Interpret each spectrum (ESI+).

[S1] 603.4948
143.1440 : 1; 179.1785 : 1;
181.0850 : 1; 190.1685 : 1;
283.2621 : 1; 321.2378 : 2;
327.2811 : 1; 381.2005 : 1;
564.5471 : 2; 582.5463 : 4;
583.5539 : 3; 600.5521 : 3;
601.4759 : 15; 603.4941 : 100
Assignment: Tentative composition C38H67O5+. This scan alone may not settle the call. Retention time: 8.8 min.

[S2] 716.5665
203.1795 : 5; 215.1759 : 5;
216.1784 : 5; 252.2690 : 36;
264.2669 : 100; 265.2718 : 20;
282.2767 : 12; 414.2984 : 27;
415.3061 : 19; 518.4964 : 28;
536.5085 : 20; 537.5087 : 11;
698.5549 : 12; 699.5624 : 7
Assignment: Ion formula C40H78NO9+; adduct and structure open. This scan alone may not settle the call. Retention time: 8.4 min.

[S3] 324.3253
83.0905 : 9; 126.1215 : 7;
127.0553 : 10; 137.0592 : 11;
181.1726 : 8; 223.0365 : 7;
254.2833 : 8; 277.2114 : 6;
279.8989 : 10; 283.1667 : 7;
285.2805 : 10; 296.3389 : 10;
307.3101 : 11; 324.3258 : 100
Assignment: Tentative composition C21H42NO+. This scan alone may not settle the call. Retention time: 8.3 min.

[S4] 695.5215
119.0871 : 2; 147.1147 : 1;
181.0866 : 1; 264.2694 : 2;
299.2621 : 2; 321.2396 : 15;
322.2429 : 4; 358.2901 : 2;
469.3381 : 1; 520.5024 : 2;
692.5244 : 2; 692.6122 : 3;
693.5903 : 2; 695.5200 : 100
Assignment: Tentative composition C42H72NaO6+. This ion alone may not settle the call. Retention time: 8.6 min.

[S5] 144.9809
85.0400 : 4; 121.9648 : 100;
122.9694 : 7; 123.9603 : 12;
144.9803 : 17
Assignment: Reads as inorganic or metal-containing ion. Retention time: 7.9 min.

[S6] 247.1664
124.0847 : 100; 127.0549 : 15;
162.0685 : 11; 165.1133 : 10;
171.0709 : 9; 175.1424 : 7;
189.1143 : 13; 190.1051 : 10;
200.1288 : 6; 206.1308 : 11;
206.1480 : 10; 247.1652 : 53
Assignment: Tentative composition C12H19N6+. This scan alone may not settle the call. Some main peaks are unassigned, so the spectrum may be mixed. Retention time: 9.1 min.

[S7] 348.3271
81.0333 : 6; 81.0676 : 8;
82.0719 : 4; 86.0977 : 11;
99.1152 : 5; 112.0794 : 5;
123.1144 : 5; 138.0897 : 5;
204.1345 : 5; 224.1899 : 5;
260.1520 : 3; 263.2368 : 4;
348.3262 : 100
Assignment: Ion formula C23H42NO+; adduct and structure open. This scan alone may not settle the call. Retention time: 7.7 min.

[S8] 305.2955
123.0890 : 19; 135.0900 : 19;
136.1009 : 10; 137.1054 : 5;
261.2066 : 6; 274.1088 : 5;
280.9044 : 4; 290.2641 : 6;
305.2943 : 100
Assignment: Tentative composition C20H37N2+. This scan alone may not settle the call. Retention time: 8.1 min.

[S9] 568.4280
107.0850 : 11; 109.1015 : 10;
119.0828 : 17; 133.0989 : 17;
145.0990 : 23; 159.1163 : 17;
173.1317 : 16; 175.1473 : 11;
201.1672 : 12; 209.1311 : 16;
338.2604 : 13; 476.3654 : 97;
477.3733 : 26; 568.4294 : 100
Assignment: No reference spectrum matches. No confident formula. Fragments with one fitting formula: 173.1317 C13H17+, 159.1163 C12H15+, 109.1015 C8H13+, 107.0850 C8H11+. Retention time: 7.8 min.

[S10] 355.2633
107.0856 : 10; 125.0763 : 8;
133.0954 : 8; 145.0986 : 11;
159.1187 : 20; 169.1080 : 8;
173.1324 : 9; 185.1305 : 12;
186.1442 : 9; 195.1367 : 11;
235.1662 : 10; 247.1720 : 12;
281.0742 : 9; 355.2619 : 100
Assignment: Tentative composition C24H35O2+. Retention time: 8.9 min.

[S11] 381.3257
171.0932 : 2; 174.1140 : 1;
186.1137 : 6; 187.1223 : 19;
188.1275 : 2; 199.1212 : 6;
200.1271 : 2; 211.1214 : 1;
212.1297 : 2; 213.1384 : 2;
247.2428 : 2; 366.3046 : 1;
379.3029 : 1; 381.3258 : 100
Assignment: Tentative composition C26H41N2+. This scan alone may not settle the call. Retention time: 8.8 min.
Annotated peaks: m/z 381.3258 precursor; m/z 213.1384 C14H17N2+; m/z 211.1214 C14H15N2+; m/z 199.1212 C13H15N2+; m/z 187.1223 C12H15N2+; m/z 186.1137 C12H14N2+•

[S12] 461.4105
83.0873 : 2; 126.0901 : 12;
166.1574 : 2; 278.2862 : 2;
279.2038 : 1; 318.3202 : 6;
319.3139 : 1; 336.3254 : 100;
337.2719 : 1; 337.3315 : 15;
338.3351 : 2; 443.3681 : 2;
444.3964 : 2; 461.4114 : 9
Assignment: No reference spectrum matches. Tentative formulas, best first: C29H53N2O2+ (53% of fragment height). The first would be C29H52N2O2 as [M+H]+. If C29H53N2O2+: main product ions: 336.3254 C22H42NO+, 126.0901 C7H12NO+. Retention time: 8.1 min.

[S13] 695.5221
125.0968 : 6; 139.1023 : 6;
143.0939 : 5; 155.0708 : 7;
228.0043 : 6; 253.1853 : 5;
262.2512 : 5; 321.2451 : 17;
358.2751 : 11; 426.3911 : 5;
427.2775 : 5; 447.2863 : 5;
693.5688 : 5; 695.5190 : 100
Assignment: Tentative composition C42H72NaO6+. This ion alone may not settle the call. Retention time: 8.2 min.

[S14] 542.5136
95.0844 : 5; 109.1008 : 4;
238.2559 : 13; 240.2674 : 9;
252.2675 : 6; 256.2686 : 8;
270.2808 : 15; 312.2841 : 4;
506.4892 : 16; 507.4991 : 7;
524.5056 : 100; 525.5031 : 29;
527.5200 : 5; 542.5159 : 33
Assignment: Ion formula C33H68NO4+; adduct and structure open. This scan alone may not settle the call. Retention time: 8.7 min.

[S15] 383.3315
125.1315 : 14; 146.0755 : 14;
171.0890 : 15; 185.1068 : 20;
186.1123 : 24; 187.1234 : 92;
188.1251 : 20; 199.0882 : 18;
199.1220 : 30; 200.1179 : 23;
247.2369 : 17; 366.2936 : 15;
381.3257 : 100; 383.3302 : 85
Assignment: Tentative composition C27H43O+. This scan alone may not settle the call. Some main peaks are unassigned, so the spectrum may be mixed. Retention time: 8.8 min.

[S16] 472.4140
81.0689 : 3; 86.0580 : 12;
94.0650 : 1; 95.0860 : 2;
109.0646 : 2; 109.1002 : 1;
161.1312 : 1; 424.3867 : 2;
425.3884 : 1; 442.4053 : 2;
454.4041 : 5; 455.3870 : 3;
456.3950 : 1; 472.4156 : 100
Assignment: Ion C31H54NO2+, likely [M+H]+ of C31H53NO2; structure open. Retention time: 8.7 min.
Annotated peaks: m/z 472.4156 precursor; m/z 456.3950 C31H52O2+•; m/z 455.3870 C31H51O2+ loss of NH3; m/z 454.4041 C31H52NO+ loss of H2O; m/z 161.1312 C12H17+; m/z 109.1002 C8H13+; m/z 109.0646 C7H9O+; m/z 95.0860 C7H11+; m/z 94.0650 C6H8N+; m/z 81.0689 C6H9+
Candidates for C31H53NO2 [M+H]+, with the chance of each: CC(C)CCCC(C)C1CCC2C3CC=C4CC(OC(=O)CCCN)CCC4(C)C3CCC12C, p=0.23; CC(CCCC(C)C1CCC2C3CC=C4CC(O)CCC4(C)C3CCC12C)CN1CCOCC1, p=0.09; not listed, p=0.68

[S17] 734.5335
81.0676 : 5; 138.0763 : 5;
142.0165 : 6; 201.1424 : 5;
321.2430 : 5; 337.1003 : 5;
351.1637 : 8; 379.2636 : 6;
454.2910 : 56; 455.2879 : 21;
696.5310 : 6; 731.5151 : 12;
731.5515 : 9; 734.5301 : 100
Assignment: Tentatively CCCCCC=CCC=CCCCCCCCC(=O)OC1CCC2(C)C(CCC3C2CC(O)C2(C)C(C(C)CCC(=O)NCC(=O)O)CCC32)C1 or a related isomer (C44H73NO6, [M+Na]+). Class: Steroids and steroid derivatives. This ion alone may not settle the call. Retention time: 8.4 min.
Annotated peaks: m/z 734.5301 precursor; m/z 696.5310 C44H72O6+•; m/z 138.0763 C4H12NO4+

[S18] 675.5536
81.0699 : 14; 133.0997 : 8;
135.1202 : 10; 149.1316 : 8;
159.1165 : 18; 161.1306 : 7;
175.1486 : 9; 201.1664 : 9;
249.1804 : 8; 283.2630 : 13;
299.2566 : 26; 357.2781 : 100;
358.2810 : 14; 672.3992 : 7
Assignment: Tentative composition C42H75O6+. Retention time: 8.5 min.
Annotated peaks: m/z 357.2781 C24H37O2+; m/z 299.2566 C18H35O3+; m/z 283.2630 C18H35O2+; m/z 159.1165 C12H15+; m/z 149.1316 C11H17+; m/z 133.0997 C10H13+; m/z 81.0699 C6H9+

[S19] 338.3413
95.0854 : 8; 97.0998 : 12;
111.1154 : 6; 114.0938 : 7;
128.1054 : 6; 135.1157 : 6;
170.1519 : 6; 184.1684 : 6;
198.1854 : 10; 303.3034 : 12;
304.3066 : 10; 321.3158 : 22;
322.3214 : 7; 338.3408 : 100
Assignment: Ion formula C22H44NO+; adduct and structure open. Retention time: 7.8 min.

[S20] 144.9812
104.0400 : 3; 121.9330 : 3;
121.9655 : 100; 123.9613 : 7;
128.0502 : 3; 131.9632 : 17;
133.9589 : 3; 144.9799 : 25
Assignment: Reads as inorganic or metal-containing ion. Retention time: 8.6 min.

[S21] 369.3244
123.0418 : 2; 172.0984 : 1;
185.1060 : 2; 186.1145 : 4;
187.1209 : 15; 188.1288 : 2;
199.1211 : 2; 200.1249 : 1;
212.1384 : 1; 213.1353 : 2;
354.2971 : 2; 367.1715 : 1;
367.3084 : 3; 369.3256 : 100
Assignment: Tentative composition C25H41N2+. This scan alone may not settle the call. Retention time: 9.0 min.
Annotated peaks: m/z 369.3256 precursor; m/z 199.1211 C13H15N2+; m/z 188.1288 C12H16N2+•; m/z 187.1209 C12H15N2+; m/z 186.1145 C12H14N2+•; m/z 185.1060 C12H13N2+

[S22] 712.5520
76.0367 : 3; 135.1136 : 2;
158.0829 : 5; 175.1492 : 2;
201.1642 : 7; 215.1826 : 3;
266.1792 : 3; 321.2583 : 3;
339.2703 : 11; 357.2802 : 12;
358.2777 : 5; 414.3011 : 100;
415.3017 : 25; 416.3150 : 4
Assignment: Ion formula C44H74NO6+; adduct and structure open. This scan alone may not settle the call. Retention time: 8.4 min.

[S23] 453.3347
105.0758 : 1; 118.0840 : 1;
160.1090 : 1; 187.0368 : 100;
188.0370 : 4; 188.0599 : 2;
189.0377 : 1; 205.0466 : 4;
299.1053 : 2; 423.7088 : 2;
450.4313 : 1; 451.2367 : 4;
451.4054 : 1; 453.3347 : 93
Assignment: Tentative composition C30H45O3+. This scan alone may not settle the call. Some main peaks are unassigned, so the spectrum may be mixed. Retention time: 8.8 min.

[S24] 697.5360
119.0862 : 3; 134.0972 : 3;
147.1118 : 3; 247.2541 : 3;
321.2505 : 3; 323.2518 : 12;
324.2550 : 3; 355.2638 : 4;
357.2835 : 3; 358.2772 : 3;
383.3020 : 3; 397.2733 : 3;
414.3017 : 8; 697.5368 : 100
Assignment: Tentative composition C42H74NaO6+. This ion alone may not settle the call. Retention time: 8.5 min.

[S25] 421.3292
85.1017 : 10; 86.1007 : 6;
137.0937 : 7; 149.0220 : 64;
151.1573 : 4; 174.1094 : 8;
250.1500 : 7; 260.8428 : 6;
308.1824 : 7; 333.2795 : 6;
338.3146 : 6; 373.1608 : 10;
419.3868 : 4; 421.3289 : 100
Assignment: Tentative composition C24H46NaO4+. This ion alone may not settle the call. Retention time: 8.4 min.

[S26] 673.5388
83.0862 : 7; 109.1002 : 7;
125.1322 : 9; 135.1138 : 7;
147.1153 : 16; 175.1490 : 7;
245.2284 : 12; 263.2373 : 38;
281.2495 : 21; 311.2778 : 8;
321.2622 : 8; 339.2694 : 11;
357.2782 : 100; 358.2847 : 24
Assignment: Tentatively CCCCCCCCC=CCCCCCCCC(=O)OC1CCC2(C)C(C1)CC(O)C1C2CC(O)C2(C)C(C(C)CCC(=O)O)CCC12 or a related isomer (C42H72O6, [M+H]+). This scan alone may not settle the call. Retention time: 8.2 min.
Annotated peaks: m/z 358.2847 C24H38O2+•; m/z 357.2782 C24H37O2+; m/z 321.2622 C17H37O5+; m/z 147.1153 C11H15+; m/z 125.1322 C9H17+; m/z 109.1002 C8H13+

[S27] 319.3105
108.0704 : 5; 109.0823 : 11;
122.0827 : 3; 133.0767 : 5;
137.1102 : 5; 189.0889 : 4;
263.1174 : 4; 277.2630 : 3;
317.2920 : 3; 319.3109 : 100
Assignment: Tentative composition C21H39N2+. This scan alone may not settle the call. Retention time: 8.7 min.

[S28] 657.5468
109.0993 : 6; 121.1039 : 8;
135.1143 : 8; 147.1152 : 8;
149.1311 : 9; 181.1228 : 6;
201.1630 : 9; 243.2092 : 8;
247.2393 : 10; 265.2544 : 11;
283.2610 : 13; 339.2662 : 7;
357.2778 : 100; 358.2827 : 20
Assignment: Ion C42H73O5+, likely [M+H]+ of C42H72O5; structure open. Class: Steroids and steroid derivatives. Retention time: 8.3 min.
Annotated peaks: m/z 357.2778 C24H37O2+; m/z 339.2662 C24H35O+; m/z 283.2610 C18H35O2+; m/z 247.2393 C18H31+; m/z 243.2092 C18H27+; m/z 201.1630 C15H21+; m/z 149.1311 C11H17+; m/z 147.1152 C11H15+
Candidates for C42H72O5 [M+H]+, with the chance of each: CCCCCCCCC=CCCCCCCCC(=O)OC1CCC2(C)C(CCC3C2CC(O)C2(C)C(C(C)CCC(=O)O)CCC32)C1, p=0.30; CCCCCCCCC=CCCCCCCCC(=O)OC1CCC2(C)C(C1)CC(O)C1C2CCC2(C)C(C(C)CCC(=O)O)CCC12 (in silico), p=0.07; not listed, p=0.63

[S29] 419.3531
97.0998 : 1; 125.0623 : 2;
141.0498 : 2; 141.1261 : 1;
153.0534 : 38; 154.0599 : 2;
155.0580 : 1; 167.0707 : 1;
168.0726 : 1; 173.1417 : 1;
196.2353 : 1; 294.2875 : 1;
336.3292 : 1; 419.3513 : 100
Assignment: Tentative composition C27H47O3+. This scan alone may not settle the call. Retention time: 8.6 min.
Annotated peaks: m/z 419.3513 precursor; m/z 153.0534 C8H9O3+

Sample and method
Source: Homo sapiens
Mass spectrometer: maXis
Method: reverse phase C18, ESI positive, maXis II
Material: feces
Extract: methanol-water (1:1)
Clinical group: healthy
Project: twin study
Accession: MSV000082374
